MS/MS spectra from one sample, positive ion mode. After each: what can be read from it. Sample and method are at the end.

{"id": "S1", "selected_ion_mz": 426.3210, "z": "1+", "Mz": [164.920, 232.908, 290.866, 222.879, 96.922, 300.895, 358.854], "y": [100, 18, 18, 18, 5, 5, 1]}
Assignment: Best ion formula, uncertain: C24H44NO5+. Some main peaks are unassigned, so the spectrum may be mixed. RT 0.3 min.

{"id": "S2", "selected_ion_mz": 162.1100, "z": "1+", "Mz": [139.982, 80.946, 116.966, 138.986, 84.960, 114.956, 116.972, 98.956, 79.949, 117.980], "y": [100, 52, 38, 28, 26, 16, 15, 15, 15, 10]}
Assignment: Reads as inorganic or metal-containing ion. Confidence 0.80. RT 0.2 min.

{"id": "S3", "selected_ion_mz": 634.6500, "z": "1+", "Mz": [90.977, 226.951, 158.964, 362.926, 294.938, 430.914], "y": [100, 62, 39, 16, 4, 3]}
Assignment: Reads as inorganic or metal-containing ion. Confidence 0.80. RT 0.2 min.

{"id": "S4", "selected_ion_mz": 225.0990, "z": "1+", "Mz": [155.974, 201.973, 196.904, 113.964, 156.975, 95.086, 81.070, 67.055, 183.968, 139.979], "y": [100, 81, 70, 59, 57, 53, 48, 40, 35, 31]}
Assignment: Reads as inorganic or metal-containing ion. This scan alone may not settle the call. Confidence 0.78. RT 0.2 min.

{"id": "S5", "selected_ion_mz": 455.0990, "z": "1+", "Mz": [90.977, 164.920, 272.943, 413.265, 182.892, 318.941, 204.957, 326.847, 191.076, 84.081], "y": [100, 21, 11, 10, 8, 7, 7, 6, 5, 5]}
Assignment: Reads as inorganic or metal-containing ion. Confidence 0.80. RT 0.2 min.

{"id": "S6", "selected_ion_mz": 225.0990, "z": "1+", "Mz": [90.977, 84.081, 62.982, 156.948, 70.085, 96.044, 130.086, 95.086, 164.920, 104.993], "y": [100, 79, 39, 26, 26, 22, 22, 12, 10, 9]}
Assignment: Reads as inorganic or metal-containing ion. This scan alone may not settle the call. Confidence 0.78. RT 0.2 min.

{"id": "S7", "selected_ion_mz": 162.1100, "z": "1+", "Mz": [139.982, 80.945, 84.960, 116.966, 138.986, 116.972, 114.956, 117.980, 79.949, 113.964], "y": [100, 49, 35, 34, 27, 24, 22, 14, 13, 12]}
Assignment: Reads as inorganic or metal-containing ion. Confidence 0.80. RT 0.2 min.

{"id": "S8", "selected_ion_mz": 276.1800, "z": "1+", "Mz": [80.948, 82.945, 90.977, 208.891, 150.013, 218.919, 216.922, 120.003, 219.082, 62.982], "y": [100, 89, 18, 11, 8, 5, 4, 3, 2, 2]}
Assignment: Reads as inorganic or metal-containing ion. This scan alone may not settle the call. Confidence 0.78. RT 0.3 min.

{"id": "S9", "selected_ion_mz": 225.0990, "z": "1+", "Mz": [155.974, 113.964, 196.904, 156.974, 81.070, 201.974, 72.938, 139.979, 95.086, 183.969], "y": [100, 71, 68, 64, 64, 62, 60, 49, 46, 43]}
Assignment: Reads as inorganic or metal-containing ion. This scan alone may not settle the call. Confidence 0.78. RT 0.2 min.

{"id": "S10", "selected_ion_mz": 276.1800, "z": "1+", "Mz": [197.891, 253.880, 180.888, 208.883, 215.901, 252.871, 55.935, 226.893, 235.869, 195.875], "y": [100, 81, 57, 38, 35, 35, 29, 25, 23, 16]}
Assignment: Reads as inorganic or metal-containing ion. Confidence 0.80. RT 0.2 min.

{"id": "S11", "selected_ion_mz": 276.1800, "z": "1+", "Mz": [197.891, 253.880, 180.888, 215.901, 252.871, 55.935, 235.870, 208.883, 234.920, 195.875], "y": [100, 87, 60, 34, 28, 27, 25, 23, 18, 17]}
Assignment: Reads as inorganic or metal-containing ion. Confidence 0.80. RT 0.2 min.

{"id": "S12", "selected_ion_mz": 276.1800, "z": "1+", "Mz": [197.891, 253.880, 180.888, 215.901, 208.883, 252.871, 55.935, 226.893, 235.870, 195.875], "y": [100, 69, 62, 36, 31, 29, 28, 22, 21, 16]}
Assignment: Reads as inorganic or metal-containing ion. Confidence 0.80. RT 0.2 min.

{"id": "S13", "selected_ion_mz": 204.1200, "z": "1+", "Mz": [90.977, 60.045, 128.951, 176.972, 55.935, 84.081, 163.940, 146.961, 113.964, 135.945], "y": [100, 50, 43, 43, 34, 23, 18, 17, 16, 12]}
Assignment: Reads as inorganic or metal-containing ion. Confidence 0.80. RT 0.2 min.

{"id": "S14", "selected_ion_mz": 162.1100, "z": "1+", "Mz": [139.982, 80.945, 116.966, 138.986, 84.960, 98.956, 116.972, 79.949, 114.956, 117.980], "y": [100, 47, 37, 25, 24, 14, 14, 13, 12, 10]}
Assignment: Reads as inorganic or metal-containing ion. Confidence 0.80. RT 0.2 min.

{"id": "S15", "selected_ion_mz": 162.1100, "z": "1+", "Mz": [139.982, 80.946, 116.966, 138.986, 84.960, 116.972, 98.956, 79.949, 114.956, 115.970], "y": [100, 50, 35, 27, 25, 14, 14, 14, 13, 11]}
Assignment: Reads as inorganic or metal-containing ion. Confidence 0.80. RT 0.2 min.

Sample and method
Organism: Papio
Instrument: Q Exactive
Preparation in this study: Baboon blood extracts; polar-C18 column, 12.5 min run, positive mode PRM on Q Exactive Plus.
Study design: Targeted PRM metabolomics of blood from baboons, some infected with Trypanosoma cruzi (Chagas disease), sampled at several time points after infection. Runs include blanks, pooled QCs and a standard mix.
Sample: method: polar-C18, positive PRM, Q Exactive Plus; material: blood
Title: Massive UTEP BB Pos PRM 04192019
